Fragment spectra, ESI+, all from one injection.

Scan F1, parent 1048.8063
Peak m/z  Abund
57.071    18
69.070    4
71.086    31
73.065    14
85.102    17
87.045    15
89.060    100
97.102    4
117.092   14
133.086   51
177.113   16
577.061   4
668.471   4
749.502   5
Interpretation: Fragments with one fitting formula: 89.060 C4H9O2+, 87.045 C4H7O2+, 85.102 C6H13+, 73.065 C4H9O+, 71.086 C5H11+, 57.071 C4H9+. No formula scored well. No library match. Retention 6.3 min.

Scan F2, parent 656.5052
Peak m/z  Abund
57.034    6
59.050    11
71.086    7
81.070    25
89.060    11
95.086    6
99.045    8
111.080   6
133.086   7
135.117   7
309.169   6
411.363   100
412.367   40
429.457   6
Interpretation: Best ion formula, uncertain: C37H70NO8+. This scan alone may not settle the call. Some main peaks are unassigned, so the spectrum may be mixed. Retention 5.9 min.

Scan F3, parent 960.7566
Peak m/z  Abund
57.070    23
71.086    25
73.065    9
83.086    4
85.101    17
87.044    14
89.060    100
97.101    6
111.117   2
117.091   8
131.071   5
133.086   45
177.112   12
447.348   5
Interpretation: C50H106NO15+; most likely C50H102O15 as [M+NH4]+. No structure assigned. Retention 6.3 min.
Peak assignments: 57.070 C4H9+; 71.086 C5H11+; 73.065 C4H9O+; 85.101 C6H13+; 87.044 C4H7O2+; 89.060 C4H9O2+; 97.101 C7H13+; 117.091 C6H13O2+; 131.071 C6H11O3+; 133.086 C6H13O3+; 177.112 C8H17O4+; 447.348 C28H47O4+
Chance of each structure for C50H102O15 [M+NH4]+: CCCCCCCCCCCCCCCCCCCCCCOCCOCCOCCOCCOCCOCCOCCOCCOCCOCCOCCOCCOCCOCCO (in silico): 15%; other: 85%

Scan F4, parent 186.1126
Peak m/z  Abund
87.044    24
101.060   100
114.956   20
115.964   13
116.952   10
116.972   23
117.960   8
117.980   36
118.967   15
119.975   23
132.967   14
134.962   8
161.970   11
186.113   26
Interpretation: Best ion formula, uncertain: C9H16NO3+. Some main peaks are unassigned, so the spectrum may be mixed. Retention 6.1 min.

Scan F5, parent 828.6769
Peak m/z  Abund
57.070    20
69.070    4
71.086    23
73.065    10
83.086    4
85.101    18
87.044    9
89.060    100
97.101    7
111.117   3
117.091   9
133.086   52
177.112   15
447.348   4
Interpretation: Best ion formula, uncertain: C44H94NO12+. Retention 6.4 min.
Peak assignments: 57.070 C4H9+; 71.086 C5H11+; 73.065 C4H9O+; 83.086 C6H11+; 85.101 C6H13+; 87.044 C4H7O2+; 97.101 C7H13+; 117.091 C6H13O2+; 447.348 C28H47O4+
Chance of each structure for C44H90O12 [M+NH4]+: CCCCCCCCCCCCCCCCCCCCCCOCCOCCOCCOCCOCCOCCOCCOCCOCCOCCOCCO (in silico): 17%; other: 83%

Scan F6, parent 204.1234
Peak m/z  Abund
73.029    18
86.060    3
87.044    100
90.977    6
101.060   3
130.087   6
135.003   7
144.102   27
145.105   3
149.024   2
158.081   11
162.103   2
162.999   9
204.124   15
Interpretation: Best ion formula, uncertain: C9H18NO4+. Retention 6.6 min.
Peak assignments: 73.029 C3H5O2+ (C6H13NO2 lost); 87.044 C4H7O2+ (C5H11NO2 lost); 130.087 C6H12NO2+ (C3H6O2 lost); 144.102 C7H14NO2+ (C2H4O2 lost); 158.081 C7H12NO3+ (C2H6O lost); 204.124 C9H18NO4+ precursor

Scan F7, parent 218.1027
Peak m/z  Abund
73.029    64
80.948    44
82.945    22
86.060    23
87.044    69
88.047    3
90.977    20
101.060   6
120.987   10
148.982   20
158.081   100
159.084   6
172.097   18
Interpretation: C9H16NO5+; most likely C9H15NO5 as [M+H]+. No structure assigned. Retention 6.5 min.
Peak assignments: 73.029 C3H5O2+ (C6H11NO3 lost); 86.060 C4H8NO+ (C5H8O4 lost); 87.044 C4H7O2+ (C5H9NO3 lost); 101.060 C5H9O2+ (C4H7NO3 lost); 158.081 C7H12NO3+ (C2H4O2 lost); 172.097 C8H14NO3+ (CH2O2 lost)
Chance of each structure for C9H15NO5 [M+H]+: 2-[2-acetyloxyethyl(formyl)amino]ethyl acetate, CC(=O)OCCN(C=O)CCOC(C)=O: 11%; other: 89%

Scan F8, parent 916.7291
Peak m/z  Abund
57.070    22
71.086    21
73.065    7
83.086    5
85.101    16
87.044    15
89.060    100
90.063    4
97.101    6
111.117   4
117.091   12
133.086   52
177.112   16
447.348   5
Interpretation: Fragments with one fitting formula: 97.101 C7H13+, 89.060 C4H9O2+, 87.044 C4H7O2+, 85.101 C6H13+, 71.086 C5H11+, 57.070 C4H9+. No formula scored well. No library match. Retention 6.3 min.

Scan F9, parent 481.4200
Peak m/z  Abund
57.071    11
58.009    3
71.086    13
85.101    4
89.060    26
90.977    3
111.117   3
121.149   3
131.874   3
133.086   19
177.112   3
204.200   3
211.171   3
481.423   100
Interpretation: C28H58NaO4+; most likely C28H58O4 as [M+Na]+. No structure assigned. Class: Organooxygen compounds. Retention 6.5 min.
Peak assignments: 57.071 C4H9+; 71.086 C5H11+; 85.101 C6H13+; 111.117 C8H15+; 211.171 C13H23O2+; 481.423 C28H58NaO4+ precursor
Chance of each structure for C28H58O4 [M+Na]+: 2-[2-(2-docosoxyethoxy)ethoxy]ethanol, CCCCCCCCCCCCCCCCCCCCCCOCCOCCOCCO: 44%; 1-[2-[2-(2-decoxyethoxy)ethoxy]ethoxy]dodecane, CCCCCCCCCCCCOCCOCCOCCOCCCCCCCCCC: 4%; other: 52%

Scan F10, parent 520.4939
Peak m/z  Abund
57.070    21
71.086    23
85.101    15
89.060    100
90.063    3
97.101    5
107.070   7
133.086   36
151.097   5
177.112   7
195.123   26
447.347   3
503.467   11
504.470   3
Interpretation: [M+NH4]+ of C30H62O5; a weak lead is 2-[2-[2-(2-docosoxyethoxy)ethoxy]ethoxy]ethanol, CCCCCCCCCCCCCCCCCCCCCCOCCOCCOCCOCCO or something close to it. Class: Organooxygen compounds. Retention 6.4 min.
Peak assignments: 57.070 C4H9+; 71.086 C5H11+; 85.101 C6H13+; 97.101 C7H13+; 107.070 C4H11O3+; 151.097 C6H15O4+; 195.123 C8H19O5+; 503.467 C30H63O5+ (NH3 lost)
Chance of each structure for C30H62O5 [M+NH4]+: 2-[2-[2-(2-docosoxyethoxy)ethoxy]ethoxy]ethanol, CCCCCCCCCCCCCCCCCCCCCCOCCOCCOCCOCCO: 58%; other: 42%

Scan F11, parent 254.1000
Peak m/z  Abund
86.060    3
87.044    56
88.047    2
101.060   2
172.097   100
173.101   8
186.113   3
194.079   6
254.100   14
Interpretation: [M+Na]+ of C10H17NO5; best candidate, uncertain: 2-[acetyl(2-acetyloxyethyl)amino]ethyl acetate, CC(=O)OCCN(CCOC(C)=O)C(C)=O. Class: Carboxylic acids and derivatives. Retention 6.5 min.
Peak assignments: 87.044 C4H7O2+ (C6H10NNaO3 lost); 172.097 C8H14NO3+ (C2H3NaO2 lost); 194.079 C8H13NNaO3+ (C2H4O2 lost); 254.100 C10H17NNaO5+ precursor
Chance of each structure for C10H17NO5 [M+Na]+: 2-[acetyl(2-acetyloxyethyl)amino]ethyl acetate, CC(=O)OCCN(CCOC(C)=O)C(C)=O: 65%; other: 35%

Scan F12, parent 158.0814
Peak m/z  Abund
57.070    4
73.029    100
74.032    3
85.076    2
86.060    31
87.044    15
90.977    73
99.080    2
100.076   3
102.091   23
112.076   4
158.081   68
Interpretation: Best ion formula, uncertain: C7H12NO3+. Retention 6.5 min.
Peak assignments: 57.070 C4H9+ (C3H3NO3 lost); 73.029 C3H5O2+ (C4H7NO lost); 86.060 C4H8NO+ (C3H4O2 lost); 87.044 C4H7O2+ (C3H5NO lost); 102.091 C5H12NO+ (C2O2 lost); 158.081 C7H12NO3+ precursor

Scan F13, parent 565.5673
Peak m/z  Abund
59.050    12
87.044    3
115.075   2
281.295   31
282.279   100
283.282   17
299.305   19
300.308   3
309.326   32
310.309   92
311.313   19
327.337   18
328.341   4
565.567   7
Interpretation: Likely N-[2-(hexadecanoylamino)ethyl]octadecanamide, CCCCCCCCCCCCCCCCCC(=O)NCCNC(=O)CCCCCCCCCCCCCCC or a close isomer (C36H72N2O2, [M+H]+). Class: Fatty Acyls. Retention 6.2 min.
Peak assignments: 59.050 C3H7O+; 281.295 C18H37N2+; 282.279 C18H36NO+; 299.305 C18H39N2O+; 309.326 C20H41N2+; 310.309 C20H40NO+; 327.337 C20H43N2O+; 565.567 C36H73N2O2+ precursor
Chance of each structure for C36H72N2O2 [M+H]+: N-[2-(hexadecanoylamino)ethyl]octadecanamide, CCCCCCCCCCCCCCCCCC(=O)NCCNC(=O)CCCCCCCCCCCCCCC: 73%; other: 27%

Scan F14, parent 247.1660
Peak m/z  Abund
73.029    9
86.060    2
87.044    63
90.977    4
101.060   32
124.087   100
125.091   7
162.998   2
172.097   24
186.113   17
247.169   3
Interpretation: Best ion formula, uncertain: C12H19N6+. This spectrum alone may not be enough to confirm it. Some main peaks are unassigned, so the spectrum may be mixed. Retention 6.5 min.

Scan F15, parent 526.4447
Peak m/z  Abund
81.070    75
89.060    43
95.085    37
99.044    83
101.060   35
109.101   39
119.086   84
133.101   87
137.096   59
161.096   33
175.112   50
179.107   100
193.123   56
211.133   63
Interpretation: Best ion formula, uncertain: C31H60NO5+. Retention 5.9 min.
Peak assignments: 81.070 C6H9+; 95.085 C7H11+; 99.044 C5H7O2+; 101.060 C5H9O2+; 109.101 C8H13+; 119.086 C9H11+; 133.101 C10H13+; 137.096 C9H13O+; 161.096 C11H13O+; 175.112 C12H15O+; 179.107 C11H15O2+; 193.123 C12H17O2+; 211.133 C12H19O3+

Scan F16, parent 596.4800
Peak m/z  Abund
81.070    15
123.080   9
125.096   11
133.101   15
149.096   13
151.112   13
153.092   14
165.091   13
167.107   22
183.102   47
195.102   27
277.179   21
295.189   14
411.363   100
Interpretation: Fragments with one fitting formula: 133.101 C10H13+, 81.070 C6H9+. Ranked ion formulas (unconfirmed): C35H67NO4P+ (score 0.16, explains 97%). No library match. Retention 5.9 min.

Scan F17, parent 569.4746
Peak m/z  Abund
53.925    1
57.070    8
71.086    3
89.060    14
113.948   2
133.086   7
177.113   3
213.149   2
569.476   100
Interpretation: [M+Na]+ of C32H66O6; a weak lead is 2-[2-[2-[2-(2-docosoxyethoxy)ethoxy]ethoxy]ethoxy]ethanol, CCCCCCCCCCCCCCCCCCCCCCOCCOCCOCCOCCOCCO or something close to it. This scan alone may not settle the call. Retention 6.4 min.
Peak assignments: 57.070 C4H9+; 71.086 C5H11+; 213.149 C12H21O3+; 569.476 C32H66NaO6+ precursor
Chance of each structure for C32H66O6 [M+Na]+: 2-[2-[2-[2-(2-docosoxyethoxy)ethoxy]ethoxy]ethoxy]ethanol, CCCCCCCCCCCCCCCCCCCCCCOCCOCCOCCOCCOCCO: 54%; other: 46%

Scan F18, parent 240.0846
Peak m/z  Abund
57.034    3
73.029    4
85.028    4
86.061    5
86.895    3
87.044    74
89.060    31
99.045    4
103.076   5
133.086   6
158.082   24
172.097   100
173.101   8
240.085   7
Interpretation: C9H15NNaO5+; most likely C9H15NO5 as [M+Na]+. No structure assigned. This ion alone may not settle the call. Retention 6.2 min.
Peak assignments: 85.028 C4H5O2+ (C5H10NNaO3 lost); 86.061 C4H8NO+ (C5H7NaO4 lost); 87.044 C4H7O2+ (C5H8NNaO3 lost); 89.060 C4H9O2+ (C5H6NNaO3 lost); 103.076 C5H11O2+ (C4H4NNaO3 lost); 133.086 C6H13O3+ (C3H2NNaO2 lost); 158.082 C7H12NO3+ (C2H3NaO2 lost); 172.097 C8H14NO3+ (CHNaO2 lost); 240.085 C9H15NNaO5+ precursor

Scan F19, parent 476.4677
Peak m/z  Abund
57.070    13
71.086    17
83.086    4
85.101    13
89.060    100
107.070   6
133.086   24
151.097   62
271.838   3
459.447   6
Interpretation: [M+NH4]+ of C28H58O4; a weak lead is 2-[2-(2-docosoxyethoxy)ethoxy]ethanol, CCCCCCCCCCCCCCCCCCCCCCOCCOCCOCCO or something close to it. Class: Organooxygen compounds. Retention 6.5 min.
Peak assignments: 57.070 C4H9+; 71.086 C5H11+; 83.086 C6H11+; 85.101 C6H13+; 107.070 C4H11O3+; 151.097 C6H15O4+
Chance of each structure for C28H58O4 [M+NH4]+: 2-[2-(2-docosoxyethoxy)ethoxy]ethanol, CCCCCCCCCCCCCCCCCCCCCCOCCOCCOCCO: 67%; 1-[2-[2-(2-undecoxyethoxy)ethoxy]ethoxy]undecane, CCCCCCCCCCCOCCOCCOCCOCCCCCCCCCCC: 4%; other: 29%

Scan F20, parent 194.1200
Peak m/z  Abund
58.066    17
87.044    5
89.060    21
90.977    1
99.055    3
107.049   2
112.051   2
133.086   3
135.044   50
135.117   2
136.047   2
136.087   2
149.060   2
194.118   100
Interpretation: C11H16NO2+; most likely C11H15NO2 as [M+H]+. No structure assigned. Retention 6.6 min.
Peak assignments: 58.066 C3H8N+ (C8H8O2 lost); 87.044 C4H7O2+ (C7H9N lost); 135.044 C8H7O2+ (C3H9N lost); 135.117 C10H15+ (CHNO2 lost); 194.118 C11H16NO2+ precursor
Chance of each structure for C11H15NO2 [M+H]+: Butyl 4-aminobenzoate, CCCCOC(=O)c1ccc(N)cc1: 20%; pentyl pyridine-4-carboxylate, CCCCCOC(=O)c1ccncc1: 4%; other: 76%

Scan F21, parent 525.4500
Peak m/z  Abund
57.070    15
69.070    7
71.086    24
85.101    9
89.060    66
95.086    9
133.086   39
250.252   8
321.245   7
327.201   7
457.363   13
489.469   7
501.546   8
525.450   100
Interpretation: [M+Na]+ of C30H62O5; a weak lead is 2-[2-[2-(2-docosoxyethoxy)ethoxy]ethoxy]ethanol, CCCCCCCCCCCCCCCCCCCCCCOCCOCCOCCOCCO or something close to it. This ion alone may not settle the call. Retention 6.5 min.
Peak assignments: 57.070 C4H9+; 69.070 C5H9+; 71.086 C5H11+; 85.101 C6H13+; 95.086 C7H11+; 525.450 C30H62NaO5+ precursor

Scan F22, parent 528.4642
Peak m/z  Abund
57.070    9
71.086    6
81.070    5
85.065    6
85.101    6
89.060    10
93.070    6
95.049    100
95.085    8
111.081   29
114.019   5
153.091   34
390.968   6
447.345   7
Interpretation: Ranked ion formulas (unconfirmed): C31H62NO5+ (score 0.66, explains 86%). If C31H62NO5+: fragments: 153.091 C9H13O2+, 111.081 C7H11O+, 95.085 C7H11+, 95.049 C6H7O+, 93.070 C7H9+, 85.101 C6H13+, 85.065 C5H9O+, 81.070 C6H9+, 71.086 C5H11+, 57.070 C4H9+. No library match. Retention 6.1 min.

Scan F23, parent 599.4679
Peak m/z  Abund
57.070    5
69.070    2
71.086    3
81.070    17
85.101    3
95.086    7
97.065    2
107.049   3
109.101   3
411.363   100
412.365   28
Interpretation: C38H63O5+; most likely C38H62O5 as [M+H]+. No structure assigned. Class: Steroids and steroid derivatives. Retention 6.1 min.
Peak assignments: 57.070 C4H9+; 81.070 C6H9+; 95.086 C7H11+; 411.363 C29H47O+ (C9H16O4 lost)
Chance of each structure for C38H62O5 [M+H]+: CCC(CCC(C)C1CCC2C3C(=O)C=C4CC(OC(=O)CCCCCCCC(=O)O)CCC4(C)C3CCC12C)C(C)C (in silico): 13%; CCCCCCCCCCCCC=CC12C(=O)OC3(C)OC4(C)OC(=O)C(=CC1CCCCCCCCCCCC)C4C32: 6%; other: 81%

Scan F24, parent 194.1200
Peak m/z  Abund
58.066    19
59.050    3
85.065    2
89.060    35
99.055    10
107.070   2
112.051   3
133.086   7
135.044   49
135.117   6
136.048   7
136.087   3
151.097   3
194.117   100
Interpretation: C11H16NO2+; most likely C11H15NO2 as [M+H]+. No structure assigned. Retention 6.2 min.
Peak assignments: 58.066 C3H8N+ (C8H8O2 lost); 59.050 C3H7O+ (C8H9NO lost); 85.065 C5H9O+ (C6H7NO lost); 135.044 C8H7O2+ (C3H9N lost); 135.117 C10H15+ (CHNO2 lost); 194.117 C11H16NO2+ precursor

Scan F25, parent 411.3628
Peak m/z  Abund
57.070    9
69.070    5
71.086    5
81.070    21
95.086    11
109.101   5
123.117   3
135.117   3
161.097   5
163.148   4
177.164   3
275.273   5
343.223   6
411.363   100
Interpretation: Best ion formula, uncertain: C29H47O+. Retention 6.5 min.
Peak assignments: 57.070 C4H9+; 69.070 C5H9+; 71.086 C5H11+; 81.070 C6H9+; 95.086 C7H11+; 109.101 C8H13+; 123.117 C9H15+; 135.117 C10H15+; 161.097 C11H13O+; 163.148 C12H19+; 177.164 C13H21+; 275.273 C20H35+ (C9H12O lost); 411.363 C29H47O+ precursor
Chance of each structure for C29H46O [M+H]+: CC(C)CCCC(C)C1CCC2C3C=CC4=CC(=O)C(C)C(C)C4(C)C3CCC12C: 5%; CC1=C(O)C=C2C=CC3C4CCC(C(C)CCCC(C)C)C4(C)CCC3C2(C)C1C: 3%; Stigmasta-3,5-dien-7-one, CCC(CCC(C)C1CCC2C3C(=O)C=C4C=CCCC4(C)C3CCC12C)C(C)C: 3%; other: 89%

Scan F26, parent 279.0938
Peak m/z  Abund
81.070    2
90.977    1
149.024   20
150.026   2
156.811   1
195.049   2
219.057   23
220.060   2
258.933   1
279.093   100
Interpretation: Best ion formula, uncertain: C18H16OP+. This scan alone may not settle the call. Retention 6.4 min.

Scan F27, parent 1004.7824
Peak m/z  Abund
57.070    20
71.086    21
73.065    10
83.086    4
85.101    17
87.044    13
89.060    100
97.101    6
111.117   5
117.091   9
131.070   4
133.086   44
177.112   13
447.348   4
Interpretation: Fragments with one fitting formula: 97.101 C7H13+, 89.060 C4H9O2+, 87.044 C4H7O2+, 85.101 C6H13+, 71.086 C5H11+, 57.070 C4H9+. No formula scored well. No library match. Retention 6.3 min.

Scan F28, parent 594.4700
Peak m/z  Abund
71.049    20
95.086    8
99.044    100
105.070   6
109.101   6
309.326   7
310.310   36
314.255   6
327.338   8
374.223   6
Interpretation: Fragments with one fitting formula: 109.101 C8H13+, 105.070 C8H9+, 95.086 C7H11+. No formula scored well. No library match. Retention 6.1 min.

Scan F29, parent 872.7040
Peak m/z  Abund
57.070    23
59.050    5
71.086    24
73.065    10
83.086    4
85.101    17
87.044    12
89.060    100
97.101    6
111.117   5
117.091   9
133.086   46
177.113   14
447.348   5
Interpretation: C46H98NO13+; most likely C46H94O13 as [M+NH4]+. No structure assigned. Retention 6.3 min.
Peak assignments: 57.070 C4H9+; 59.050 C3H7O+; 71.086 C5H11+; 73.065 C4H9O+; 83.086 C6H11+; 85.101 C6H13+; 87.044 C4H7O2+; 97.101 C7H13+; 111.117 C8H15+; 117.091 C6H13O2+; 447.348 C28H47O4+
Chance of each structure for C46H94O13 [M+NH4]+: CCCCCCCCCCCCCCCCCCCCCCOCCOCCOCCOCCOCCOCCOCCOCCOCCOCCOCCOCCO (in silico): 6%; CCCCCCCCCCCCCCCCOCC(C)OCC(C)OCC(C)OCC(C)OCC(C)OCC(C)OCCOCCOCCOCCOCCOCCO (in silico): 6%; other: 88%

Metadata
Sample origin: Homo sapiens
Mass spectrometer: Q Exactive
Material: arm skin swab
Time: day 14
Method: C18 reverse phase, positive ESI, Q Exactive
Extract: ethanol-water (9:1)
Accession: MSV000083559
